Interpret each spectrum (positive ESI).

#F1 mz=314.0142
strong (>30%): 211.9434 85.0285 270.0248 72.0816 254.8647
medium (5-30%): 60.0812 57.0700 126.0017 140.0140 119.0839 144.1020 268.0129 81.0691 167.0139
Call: Precursor loses CO2 to 270.0248. Small ions: 85.0285 C4H5O2+, 72.0816 C4H10N+, 60.0812 C3H10N+, 57.0700 C4H9+. Often a marker: 85.0285 (the acylcarnitine marker); isomers are possible.

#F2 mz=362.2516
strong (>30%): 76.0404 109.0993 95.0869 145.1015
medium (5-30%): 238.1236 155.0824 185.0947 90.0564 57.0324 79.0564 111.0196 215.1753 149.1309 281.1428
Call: Small ions: 145.1015 C11H13+, 76.0404 C2H6NO2+, 57.0324 C3H5O+.

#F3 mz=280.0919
strong (>30%): 221.0166 [C5H11NaO6P+ (C3H9N lost)] 104.1073 [C5H14NO+ (C3H6NaO5P lost)] 86.0967 [C5H12N+ (C3H8NaO6P lost)]
medium (5-30%): 233.0367 56.9660 205.0867 109.0999 [C8H13+ (H7NNaO6P lost)] 262.2162 239.0810 175.1061 60.0831 209.1345 96.9389 156.1114
Call: [M+Na]+ of C8H20NO6P; best candidate, uncertain: Glycero-3-phosphocholine, C[N+](C)(C)CCOP(=O)([O-])OCC(O)CO. Likely class: Glycerophospholipids. Confidence 0.62.
Ranked candidates for C8H20NO6P [M+Na]+: Glycero-3-phosphocholine, C[N+](C)(C)CCOP(=O)([O-])OCC(O)CO: 0.62 | beta-glycerylphosphocholine, C[N+](C)(C)CCOP(=O)([O-])OC(CO)CO: 0.12 | something else: 0.26

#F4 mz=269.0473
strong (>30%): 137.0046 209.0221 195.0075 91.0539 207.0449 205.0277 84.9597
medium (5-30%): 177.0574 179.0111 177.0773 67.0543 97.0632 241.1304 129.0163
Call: Precursor loses C5H8O4 to 137.0046. Small ions: 91.0539 C7H7+, 67.0543 C5H7+. Often a marker: 91.0539 (benzyl or tropylium); isomers are possible.

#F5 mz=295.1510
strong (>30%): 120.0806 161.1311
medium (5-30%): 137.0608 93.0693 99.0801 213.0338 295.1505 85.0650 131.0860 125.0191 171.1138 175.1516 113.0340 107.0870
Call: Small ions: 131.0860 C10H11+, 120.0806 C8H10N+, 93.0693 C7H9+. Often a marker: 120.0806 (phenylalanine immonium); isomers are possible.

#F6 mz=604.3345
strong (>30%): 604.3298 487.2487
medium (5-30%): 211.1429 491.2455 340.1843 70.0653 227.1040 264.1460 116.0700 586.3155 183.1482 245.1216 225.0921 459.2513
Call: Small ions: 116.0700 C5H10NO2+, 70.0653 C4H8N+. Often a marker: 70.0653 (proline immonium); isomers are possible.

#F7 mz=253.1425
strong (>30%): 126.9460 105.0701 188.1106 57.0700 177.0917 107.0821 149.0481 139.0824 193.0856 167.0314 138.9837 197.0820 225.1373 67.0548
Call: Best ion formula, uncertain: C14H21O4+. The call may need more than this one scan. Much of the strong signal is not assigned to this ion.

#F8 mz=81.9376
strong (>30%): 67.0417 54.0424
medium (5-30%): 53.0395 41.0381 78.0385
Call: No confident match or formula.

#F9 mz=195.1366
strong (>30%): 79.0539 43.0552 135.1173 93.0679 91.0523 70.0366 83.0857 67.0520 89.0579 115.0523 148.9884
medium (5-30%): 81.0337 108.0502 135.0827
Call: Ion formula C12H19O2+; adduct and structure open. This scan alone may not settle the call. Much of the strong signal is not assigned to this ion.

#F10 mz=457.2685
strong (>30%): 181.0847 [C10H13O3+] 457.2672 [precursor]
medium (5-30%): 277.1852 182.0879 248.8377 84.0801 [C5H10N+] 165.0899 [C10H13O2+] 295.0602 123.0428 [C7H7O2+] 279.1565 [C16H23O4+ (C10H14N2O lost)] 203.1064 [C13H15O2+]
weak (<5%): 341.1749 [C21H25O4+ (C5H12N2O lost)] 439.2545 158.0320
Call: Best ion formula, uncertain: C26H37N2O5+. Confidence 0.58.

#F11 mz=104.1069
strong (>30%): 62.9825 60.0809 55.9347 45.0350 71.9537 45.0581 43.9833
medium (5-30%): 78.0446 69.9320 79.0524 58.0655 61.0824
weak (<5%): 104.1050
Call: Ion formula C5H14NO+; adduct and structure open. Possibly formed in the source. Much of the strong signal is not assigned to this ion.

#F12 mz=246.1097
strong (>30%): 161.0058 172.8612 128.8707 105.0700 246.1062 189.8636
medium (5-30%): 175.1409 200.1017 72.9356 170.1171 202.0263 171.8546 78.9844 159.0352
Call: Ion formula C12H17NNaO3+; adduct and structure open. Another ion of the same compound would help confirm this. Much of the strong signal is not assigned to this ion.

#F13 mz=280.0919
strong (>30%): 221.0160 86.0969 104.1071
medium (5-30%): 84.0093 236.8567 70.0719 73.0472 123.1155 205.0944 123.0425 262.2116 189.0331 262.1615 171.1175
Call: Ion formula C8H20NNaO6P+; adduct and structure open.

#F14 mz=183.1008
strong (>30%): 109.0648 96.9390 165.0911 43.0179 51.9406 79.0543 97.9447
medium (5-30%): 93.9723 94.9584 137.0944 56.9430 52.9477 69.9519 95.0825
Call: Ion C10H15O3+, likely [M+H]+ of C10H14O3; structure open.

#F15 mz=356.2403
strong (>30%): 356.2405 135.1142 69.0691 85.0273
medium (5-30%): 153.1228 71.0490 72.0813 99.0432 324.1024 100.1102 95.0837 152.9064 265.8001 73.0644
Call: Small ions: 72.0813 C4H10N+, 69.0691 C5H9+.

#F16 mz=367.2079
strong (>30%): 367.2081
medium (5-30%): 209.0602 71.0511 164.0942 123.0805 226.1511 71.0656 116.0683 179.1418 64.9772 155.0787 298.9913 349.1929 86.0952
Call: Small ions: 86.0952 C5H12N+. Often a marker: 86.0952 (leucine or isoleucine immonium); isomers are possible.

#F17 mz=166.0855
strong (>30%): 120.0801 [C8H10N+ phenylalanine immonium] 106.0651 [C7H8N+ (C2H4O2 lost)] 103.0547 [C8H7+ (CH5NO2 lost)] 93.0690 [C7H9+ (*Cc1ccccc1)] 133.9115
medium (5-30%): 107.0720 86.0950 80.9712 107.0475 131.0871 74.0244 [C2H4NO2+ (C7H8 lost)] 83.0489 [C5H7O+ (C4H5NO lost)] 166.0840 [precursor] 40.9685
Call: Likely Phenylalanine, NC(Cc1ccccc1)C(=O)O (C9H11NO2, [M+H]+). Likely class: Carboxylic acids and derivatives. Confidence 0.83.
Ranked candidates for C9H11NO2 [M+H]+: Phenylalanine, NC(Cc1ccccc1)C(=O)O: 0.83 | something else: 0.17

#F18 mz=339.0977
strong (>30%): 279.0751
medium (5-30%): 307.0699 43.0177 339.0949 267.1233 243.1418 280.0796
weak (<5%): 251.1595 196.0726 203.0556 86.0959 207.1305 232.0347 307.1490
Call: Precursor loses CH4O to 307.0699, C2H4O2 to 279.0751. Small ions: 43.0177 C2H3O+.

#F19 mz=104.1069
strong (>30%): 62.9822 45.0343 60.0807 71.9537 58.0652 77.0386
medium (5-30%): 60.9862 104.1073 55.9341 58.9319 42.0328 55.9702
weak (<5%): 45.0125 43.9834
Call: Ion formula C5H14NO+; adduct and structure open. Much of the strong signal is not assigned to this ion.

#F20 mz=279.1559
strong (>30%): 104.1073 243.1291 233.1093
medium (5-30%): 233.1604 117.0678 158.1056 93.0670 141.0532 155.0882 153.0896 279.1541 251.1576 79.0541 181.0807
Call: Small ions: 104.1073 C5H14NO+, 79.0541 C6H7+. Often a marker: 104.1073 (choline); isomers are possible.

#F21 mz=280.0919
strong (>30%): 104.1066 [C5H14NO+ (C3H6NaO5P lost)] 221.0173 [C5H11NaO6P+ (C3H9N lost)] 86.0951 [C5H12N+ (C3H8NaO6P lost)]
medium (5-30%): 93.0709 [C7H9+ (CH11NNaO6P lost)] 225.1015 224.0876 111.0554 191.9355 176.9916 [C3H7NaO5P+ (C5H13NO lost)] 165.0348 234.0802 144.0770 181.0381 197.0757
Call: [M+Na]+ of C8H20NO6P; best candidate, uncertain: Glycero-3-phosphocholine, C[N+](C)(C)CCOP(=O)([O-])OCC(O)CO. Likely class: Glycerophospholipids. Confidence 0.62.
Ranked candidates for C8H20NO6P [M+Na]+: Glycero-3-phosphocholine, C[N+](C)(C)CCOP(=O)([O-])OCC(O)CO: 0.62 | beta-glycerylphosphocholine, C[N+](C)(C)CCOP(=O)([O-])OC(CO)CO: 0.11 | something else: 0.27

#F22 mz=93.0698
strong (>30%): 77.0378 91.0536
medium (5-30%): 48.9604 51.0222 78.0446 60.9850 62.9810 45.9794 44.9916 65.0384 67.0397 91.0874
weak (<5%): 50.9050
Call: Best ion formula, uncertain: C7H9+. The call may need more than this one scan.

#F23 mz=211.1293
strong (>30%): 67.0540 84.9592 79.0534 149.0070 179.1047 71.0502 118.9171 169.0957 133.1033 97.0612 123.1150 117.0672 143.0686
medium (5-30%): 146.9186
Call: Unknown.

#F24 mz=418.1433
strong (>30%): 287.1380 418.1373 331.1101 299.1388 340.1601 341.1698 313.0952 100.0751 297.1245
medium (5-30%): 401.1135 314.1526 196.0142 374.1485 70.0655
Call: Formula candidates: C20H24N3O5S+ (score 0.70, explains 82%). If right, neutral C20H23N3O5S, [M+H]+. Assuming C20H24N3O5S+: fragments: 401.1135 C20H21N2O5S+, 331.1101 C17H19N2O3S+, 313.0952 C20H13N2O2+, 299.1388 C17H19N2O3+, 287.1380 C16H19N2O3+, 100.0751 C5H10NO+, 70.0655 C4H8N+.

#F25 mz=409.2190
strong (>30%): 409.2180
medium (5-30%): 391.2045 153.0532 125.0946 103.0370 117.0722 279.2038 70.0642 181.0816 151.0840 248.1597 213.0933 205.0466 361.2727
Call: Small ions: 70.0642 C4H8N+. Often a marker: 70.0642 (proline immonium); isomers are possible.

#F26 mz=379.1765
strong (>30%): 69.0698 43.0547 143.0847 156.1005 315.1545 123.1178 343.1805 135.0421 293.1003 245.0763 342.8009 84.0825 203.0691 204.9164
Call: Small ions: 123.1178 C9H15+, 69.0698 C5H9+, 43.0547 C3H7+.

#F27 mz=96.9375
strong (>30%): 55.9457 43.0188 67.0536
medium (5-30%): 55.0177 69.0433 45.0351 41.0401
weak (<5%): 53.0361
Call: Likely inorganic or metal-containing ion. Confidence 0.80.

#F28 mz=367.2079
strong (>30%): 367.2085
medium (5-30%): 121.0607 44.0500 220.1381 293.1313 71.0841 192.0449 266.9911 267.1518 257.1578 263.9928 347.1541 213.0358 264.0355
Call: Small ions: 71.0841 C5H11+, 44.0500 C2H6N+.

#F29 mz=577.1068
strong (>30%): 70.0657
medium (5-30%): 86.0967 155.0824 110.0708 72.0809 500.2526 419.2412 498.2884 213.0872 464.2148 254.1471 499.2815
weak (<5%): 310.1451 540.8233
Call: Small ions: 86.0967 C5H12N+, 72.0809 C4H10N+, 70.0657 C4H8N+. Often a marker: 86.0967 (leucine or isoleucine immonium), 70.0657 (proline immonium); isomers are possible.

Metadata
Sample origin: Homo sapiens
Mass spectrometer: 6545 Q-TOF LC/MS
Data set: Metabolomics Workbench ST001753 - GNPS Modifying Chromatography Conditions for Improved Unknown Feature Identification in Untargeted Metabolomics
Tags: GNPS
